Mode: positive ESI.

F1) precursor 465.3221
465.326 [0.24]
463.302 [0.15]
463.264 [0.10]
462.263 [0.10]
448.313 [0.24]
447.311 [0.70] C27H43O5+ (loss of H2O)
445.304 [0.11]
430.304 [0.17]
429.297 [1.00] C27H41O4+ (loss of 2 H2O)
419.322 [0.10]
412.291 [0.18]
411.291 [0.45] C27H39O3+ (loss of 3 H2O)
402.313 [0.09]
401.308 [0.17]
385.301 [0.07]
383.294 [0.30] C26H39O2+ (loss of CH6O4)
365.280 [0.15] C26H37O+ (loss of CH8O5)
267.162 [0.08]
257.187 [0.09] C18H25O+
241.194 [0.12] C18H25+
221.155 [0.12]
214.167 [0.08]
213.162 [0.24] C16H21+
203.145 [0.12]
201.164 [0.08] C15H21+
197.132 [0.13] C15H17+
157.096 [0.14]
147.115 [0.07] C11H15+
Call: Tentative composition C27H45O6+. Confidence 0.61. Observed at 4.7 min.

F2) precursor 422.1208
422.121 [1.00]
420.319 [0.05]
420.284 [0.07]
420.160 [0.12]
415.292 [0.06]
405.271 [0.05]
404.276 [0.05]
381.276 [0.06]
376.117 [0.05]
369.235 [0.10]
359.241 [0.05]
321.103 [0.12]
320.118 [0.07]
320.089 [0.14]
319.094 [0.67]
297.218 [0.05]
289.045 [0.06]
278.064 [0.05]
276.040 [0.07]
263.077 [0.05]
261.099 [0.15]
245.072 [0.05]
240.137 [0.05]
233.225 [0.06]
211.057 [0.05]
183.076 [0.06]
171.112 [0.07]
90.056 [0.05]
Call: Fragments with one fitting formula: 90.056 C3H8NO2+. Ranked ion formulas (unconfirmed): C19H24N3O4S2+, score 0.24; C18H20N3O9+, score 0.11; C15H24N3O9S+, score 0.11. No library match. Observed at 4.9 min.

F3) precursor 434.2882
434.290 [1.00] precursor
432.324 [0.10]
432.288 [0.12]
417.298 [0.19]
416.280 [0.24] C25H38NO4+ (loss of H2O)
414.300 [0.41]
412.121 [0.10]
401.200 [0.13]
399.268 [0.10]
380.249 [0.12]
366.239 [0.15] C24H32NO2+ (loss of CH8O3)
350.224 [0.10]
348.232 [0.13] C24H30NO+ (loss of CH10O4)
344.766 [0.10]
339.227 [0.10] C23H31O2+ (loss of C2H9NO3)
320.241 [0.16] C16H34NO5+ (loss of C9H6)
264.194 [0.09] C16H26NO2+ (loss of C9H14O3)
245.156 [0.09]
225.114 [0.09]
207.135 [0.10] C13H19O2+
187.038 [0.09] C11H7O3+
180.044 [0.09]
160.113 [0.11] C11H14N+
149.032 [0.09]
143.085 [0.15] C11H11+
130.082 [0.12]
117.070 [0.13] C9H9+
82.039 [0.09]
Call: Tentative composition C25H40NO5+. Confidence 0.55. Observed at 5.0 min.
Possible structures for C25H39NO5 [M+H]+ (probability): aspochalasin K, COC1C(O)CCC(C)=CC2C=C(C)C(C)C3C(CC(C)C)NC(=O)C23C(=O)CC1O 4%; Flavichalasine F, COC1CC(=O)C23C(=O)NC(CC(C)C)C2C(C)C(C)=CC3C=C(C)CCC(O)C1O 3%; Korormicin, CCCCCCCCC1OC1CC=CC=CC(O)CC(=O)NC1=CC(C)(CC)OC1=O 3%; none of these 90%

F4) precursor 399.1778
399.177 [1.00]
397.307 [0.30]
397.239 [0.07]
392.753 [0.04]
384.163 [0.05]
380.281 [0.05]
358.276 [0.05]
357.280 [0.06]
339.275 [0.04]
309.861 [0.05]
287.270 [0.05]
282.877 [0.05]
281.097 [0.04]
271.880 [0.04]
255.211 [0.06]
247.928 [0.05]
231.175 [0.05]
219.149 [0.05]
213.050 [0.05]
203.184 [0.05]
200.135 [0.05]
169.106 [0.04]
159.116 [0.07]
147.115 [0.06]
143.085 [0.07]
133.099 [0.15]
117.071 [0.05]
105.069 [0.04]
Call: Tentative composition C23H27O6+. A better scan would help confirm this. Observed at 5.5 min.

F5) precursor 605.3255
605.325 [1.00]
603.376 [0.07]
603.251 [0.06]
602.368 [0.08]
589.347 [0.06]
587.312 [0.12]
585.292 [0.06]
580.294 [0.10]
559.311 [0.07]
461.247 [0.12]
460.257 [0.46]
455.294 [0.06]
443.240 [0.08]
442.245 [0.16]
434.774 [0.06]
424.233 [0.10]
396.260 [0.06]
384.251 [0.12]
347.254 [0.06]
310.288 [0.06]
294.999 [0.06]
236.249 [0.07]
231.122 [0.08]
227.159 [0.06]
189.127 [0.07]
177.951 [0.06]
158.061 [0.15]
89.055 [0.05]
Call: Neutral losses: H2O to 587.312. Ranked ion formulas (unconfirmed): C32H49N2O7S+, score 0.10. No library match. Observed at 5.5 min.

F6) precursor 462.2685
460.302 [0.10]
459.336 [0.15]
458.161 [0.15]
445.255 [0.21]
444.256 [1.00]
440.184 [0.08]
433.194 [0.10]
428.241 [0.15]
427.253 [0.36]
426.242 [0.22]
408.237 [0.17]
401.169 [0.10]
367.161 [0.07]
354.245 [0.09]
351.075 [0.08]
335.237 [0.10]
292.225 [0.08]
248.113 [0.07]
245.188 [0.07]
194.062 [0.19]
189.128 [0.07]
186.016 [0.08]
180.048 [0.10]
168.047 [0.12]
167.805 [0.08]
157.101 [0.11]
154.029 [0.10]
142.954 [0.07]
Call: Neutral losses: H2O to 444.256, 2 H2O to 426.242, 3 H2O to 408.237. Ranked ion formulas (unconfirmed): C26H40NO4S+, score 0.24. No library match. Observed at 5.7 min.

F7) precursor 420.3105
420.306 [1.00] precursor
403.304 [0.33]
402.301 [0.94] C25H40NO3+ (loss of H2O)
388.287 [0.17]
371.274 [0.32]
370.273 [0.75] C24H36NO2+ (loss of CH6O2)
367.166 [0.10]
353.258 [0.17]
352.266 [0.48]
344.213 [0.11]
334.255 [0.14]
324.230 [0.13] C22H30NO+ (loss of C3H12O3)
301.216 [0.11] C20H29O2+ (loss of C5H13NO2)
267.109 [0.12]
254.184 [0.16]
252.177 [0.12]
218.114 [0.09] C13H16NO2+
197.132 [0.13] C15H17+
189.167 [0.12]
188.167 [0.11]
175.125 [0.11]
151.083 [0.09]
149.127 [0.09]
145.098 [0.12]
133.099 [0.13] C10H13+
121.099 [0.20] C9H13+
120.011 [0.14]
105.071 [0.09]
Call: Tentative composition C25H42NO4+. Confidence 0.80. Observed at 6.1 min.
Possible structures for C25H41NO4 [M+H]+ (probability): CCCC1CCC(C(O)C=CC2C(O)CC3N=C(CCCCC(=O)OC)CC32)CC1 39%; COC(=O)CCC(C)C1CCC2C3CCC4CC(O)CCC4(C)C3CC(=O)NC12C 9%; none of these 52%

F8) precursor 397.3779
397.378 [1.00] precursor
395.334 [0.12]
395.247 [0.06]
381.303 [0.05]
380.305 [0.05]
353.355 [0.06]
342.357 [0.13]
341.350 [0.13] C21H45N2O+ (loss of C3H4O)
337.180 [0.09]
331.285 [0.06]
325.319 [0.05] C20H41N2O+ (loss of C4H8O)
319.168 [0.06]
278.944 [0.06]
215.047 [0.05]
172.086 [0.05]
161.161 [0.08]
160.155 [0.09]
159.148 [0.48] C8H19N2O+
146.093 [0.08]
145.101 [0.05] C11H13+
142.123 [0.26] C8H16NO+
141.160 [0.08]
135.083 [0.11]
133.963 [0.05]
133.085 [0.09]
119.117 [0.10] C5H15N2O+
98.102 [0.07]
86.097 [0.09] C5H12N+
Call: Tentative composition C24H49N2O2+. A better scan would help confirm this. Confidence 0.82. Observed at 7.1 min.
Possible structures for C24H48N2O2 [M+H]+ (probability): N-[4-(butylamino)-4-oxobutyl]hexadecanamide, CCCCCCCCCCCCCCCC(=O)NCCCC(=O)NCCCC 10%; N-(8-amino-8-oxooctyl)hexadecanamide, CCCCCCCCCCCCCCCC(=O)NCCCCCCCC(N)=O 8%; none of these 82%

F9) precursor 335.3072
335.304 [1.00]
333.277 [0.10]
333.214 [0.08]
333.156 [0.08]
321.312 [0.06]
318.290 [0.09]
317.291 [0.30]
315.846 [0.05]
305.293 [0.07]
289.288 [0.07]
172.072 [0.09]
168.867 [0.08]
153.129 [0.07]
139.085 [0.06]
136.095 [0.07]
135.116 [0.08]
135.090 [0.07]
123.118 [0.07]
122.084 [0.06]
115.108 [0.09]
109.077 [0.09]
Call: Neutral losses: CH2O to 305.293. Fragments with one fitting formula: 109.077 C6H9N2+. Formula: undetermined. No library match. Observed at 8.0 min.

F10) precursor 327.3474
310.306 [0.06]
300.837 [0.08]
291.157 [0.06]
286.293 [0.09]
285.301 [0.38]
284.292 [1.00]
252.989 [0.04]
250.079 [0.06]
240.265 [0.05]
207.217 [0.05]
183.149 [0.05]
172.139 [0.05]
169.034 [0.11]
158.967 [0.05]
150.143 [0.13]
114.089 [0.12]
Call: Tentative composition C21H44NO+. The selected precursor is its M+1 isotope peak. Confidence 0.78. Observed at 8.5 min.

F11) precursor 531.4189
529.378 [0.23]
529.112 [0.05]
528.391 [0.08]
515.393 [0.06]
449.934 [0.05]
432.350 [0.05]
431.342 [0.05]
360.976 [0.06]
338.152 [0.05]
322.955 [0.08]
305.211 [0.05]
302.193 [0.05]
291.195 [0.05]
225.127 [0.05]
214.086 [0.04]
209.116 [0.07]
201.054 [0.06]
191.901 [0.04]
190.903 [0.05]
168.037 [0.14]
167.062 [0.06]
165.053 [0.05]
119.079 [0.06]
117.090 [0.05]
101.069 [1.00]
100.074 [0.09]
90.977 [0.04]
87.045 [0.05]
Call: Fragments with one fitting formula: 119.079 C4H11N2O2+, 101.069 C4H9N2O+, 87.045 C4H7O2+. Formula: undetermined. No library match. Observed at 9.2 min.

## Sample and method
Organism or sample type: Homo sapiens
Acquired on: maXis
Study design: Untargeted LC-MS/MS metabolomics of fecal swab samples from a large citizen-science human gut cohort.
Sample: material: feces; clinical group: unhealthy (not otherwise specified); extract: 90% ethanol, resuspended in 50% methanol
Study: AmericanGut3K dataset
MassIVE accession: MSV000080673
